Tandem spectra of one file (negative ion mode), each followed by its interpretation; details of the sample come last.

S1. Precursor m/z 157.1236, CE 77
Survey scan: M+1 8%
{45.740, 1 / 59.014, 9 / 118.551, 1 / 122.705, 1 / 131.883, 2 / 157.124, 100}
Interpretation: Ion C9H17O2-, likely [M-H]- of C9H18O2; structure open. A better scan would help confirm this. Confidence 0.82. tR 57 s.
Peaks: 157.124: precursor; 59.014: C2H3O2-

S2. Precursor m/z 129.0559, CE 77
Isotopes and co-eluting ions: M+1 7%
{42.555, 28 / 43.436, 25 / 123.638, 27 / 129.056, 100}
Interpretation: Ion formula probably C6H9O3-. A better scan would help confirm this. tR 58 s.

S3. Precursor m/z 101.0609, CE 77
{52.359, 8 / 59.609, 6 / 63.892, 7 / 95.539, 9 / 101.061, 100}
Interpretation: Ion formula probably C5H9O2-. A better scan would help confirm this. tR 57 s.

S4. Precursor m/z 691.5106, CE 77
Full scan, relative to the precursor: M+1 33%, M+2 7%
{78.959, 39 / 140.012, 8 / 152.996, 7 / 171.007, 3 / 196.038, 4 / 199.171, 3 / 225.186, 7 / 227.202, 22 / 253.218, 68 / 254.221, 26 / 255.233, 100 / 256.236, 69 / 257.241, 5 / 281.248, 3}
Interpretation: Probably PE 32:0, C37H74NO8P, as [M-H]-. The selected precursor is its M+1 isotope peak. Confidence 0.78. tR 56 s.

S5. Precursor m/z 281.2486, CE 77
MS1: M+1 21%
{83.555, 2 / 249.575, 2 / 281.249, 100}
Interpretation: Composition C18H33O2-; not identified further. A better scan would help confirm this. tR 56 s.

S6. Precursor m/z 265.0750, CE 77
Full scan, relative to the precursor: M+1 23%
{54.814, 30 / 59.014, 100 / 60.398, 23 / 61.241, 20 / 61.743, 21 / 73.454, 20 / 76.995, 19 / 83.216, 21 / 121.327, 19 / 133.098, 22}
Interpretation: Ion formula probably C10H17O6S-. A better scan would help confirm this. Some main peaks are unassigned, so the spectrum may be mixed. tR 58 s.

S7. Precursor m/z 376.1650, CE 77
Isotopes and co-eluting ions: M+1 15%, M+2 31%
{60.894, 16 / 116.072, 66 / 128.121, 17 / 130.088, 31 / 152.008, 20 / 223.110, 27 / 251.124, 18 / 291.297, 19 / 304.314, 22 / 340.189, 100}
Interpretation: Composition C16H27ClN3O5-; not identified further. Another ion of the same compound would help confirm this. tR 58 s.

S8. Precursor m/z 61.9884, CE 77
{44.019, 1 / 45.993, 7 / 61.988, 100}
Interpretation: Composition NO3-; not identified further. Possibly formed in the source. tR 55 s.

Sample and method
Species: Escherichia coli
Instrument: Thermo Orbitrap Exploris 240
Strain: clinical isolate
Time: 2 h
Material: bacterial cell pellet
Dose: 4x MIC
Project: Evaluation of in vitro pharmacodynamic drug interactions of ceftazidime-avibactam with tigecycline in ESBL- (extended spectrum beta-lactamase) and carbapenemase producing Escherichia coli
